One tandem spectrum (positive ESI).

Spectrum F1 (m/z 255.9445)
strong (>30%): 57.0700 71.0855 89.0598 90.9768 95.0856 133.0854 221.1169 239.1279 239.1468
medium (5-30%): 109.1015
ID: Formula: undetermined. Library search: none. It comes off at 0.6 min.

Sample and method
Instrument: Q Exactive
Study design: An interlaboratory ring trial of non-targeted LC-MS/MS for dissolved organic matter. Seawater DOM extract was mixed with different proportions of Synechococcus algal extract and compared with an algae-only sample and a process blank with standards.
Sample metadata: run type: pooled QC; method: positive mode, Q Exactive, MS2 DDA
Title: DOM LCMS Interlab Ring Trial - Lab 2
Tags: Interlab DOM LCMS ring trial
